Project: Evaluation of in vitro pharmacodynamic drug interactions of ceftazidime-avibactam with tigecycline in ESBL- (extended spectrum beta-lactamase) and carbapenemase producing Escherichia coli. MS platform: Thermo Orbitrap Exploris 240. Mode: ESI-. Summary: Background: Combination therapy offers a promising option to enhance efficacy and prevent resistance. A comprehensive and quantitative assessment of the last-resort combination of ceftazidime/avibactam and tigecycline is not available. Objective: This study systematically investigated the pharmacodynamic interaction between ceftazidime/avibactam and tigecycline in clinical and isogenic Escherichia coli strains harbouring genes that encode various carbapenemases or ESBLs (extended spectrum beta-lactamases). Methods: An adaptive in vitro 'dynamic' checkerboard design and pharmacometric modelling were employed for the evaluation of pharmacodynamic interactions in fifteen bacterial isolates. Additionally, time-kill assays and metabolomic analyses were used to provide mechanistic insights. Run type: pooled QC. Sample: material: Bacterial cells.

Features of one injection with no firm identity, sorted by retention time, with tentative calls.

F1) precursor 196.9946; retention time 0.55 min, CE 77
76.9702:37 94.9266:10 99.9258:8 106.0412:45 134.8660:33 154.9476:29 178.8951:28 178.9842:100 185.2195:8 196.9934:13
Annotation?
Likely inorganic or metal-containing ion. Confidence 0.80. The spectrum may be mixed.

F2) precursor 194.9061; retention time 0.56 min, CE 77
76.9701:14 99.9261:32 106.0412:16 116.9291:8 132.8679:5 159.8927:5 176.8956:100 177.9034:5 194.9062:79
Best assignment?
Likely inorganic or metal-containing ion. Confidence 0.80.

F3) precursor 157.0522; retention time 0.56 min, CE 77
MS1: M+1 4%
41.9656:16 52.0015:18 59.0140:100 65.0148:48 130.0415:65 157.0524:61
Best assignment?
The ion is C8H5N4-. This scan alone may not settle the call.

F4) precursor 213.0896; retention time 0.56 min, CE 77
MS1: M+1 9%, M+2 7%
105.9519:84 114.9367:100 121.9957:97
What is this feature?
The ion is C10H9N6-. This scan alone may not settle the call. Much of the strong signal is not assigned to this ion.

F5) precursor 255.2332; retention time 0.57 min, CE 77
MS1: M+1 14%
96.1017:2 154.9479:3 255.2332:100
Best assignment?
The ion is C16H31O2-. This scan alone may not settle the call.

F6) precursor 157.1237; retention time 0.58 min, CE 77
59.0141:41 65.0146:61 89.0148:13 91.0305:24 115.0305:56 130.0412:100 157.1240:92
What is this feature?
Likely formula C9H18O2 ([M-H]-, ion C9H17O2-). Much of the strong signal is not assigned to this ion. The spectrum may be mixed.

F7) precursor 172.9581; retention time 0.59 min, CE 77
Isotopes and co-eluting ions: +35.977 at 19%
41.0144:5 65.0145:8 76.9701:28[CHO2S- loss of CH4O3S] 77.9333:5 132.0565:4 135.9654:4 146.0375:4 154.9476:100[C2H3O4S2- loss of H2O]
What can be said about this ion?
Ion formula probably C2H5O5S2-. This scan alone may not settle the call. Confidence 0.70.

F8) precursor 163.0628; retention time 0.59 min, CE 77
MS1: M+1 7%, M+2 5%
82.0413:41[C3H4N3- loss of C4H3NO] 120.0452:15 120.0563:16[C6H6N3- loss of HNCO] 121.0519:100[C5H5N4- loss of C2H2O]
What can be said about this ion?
Likely formula C7H8N4O ([M-H]-, ion C7H7N4O-). Confidence 0.86.
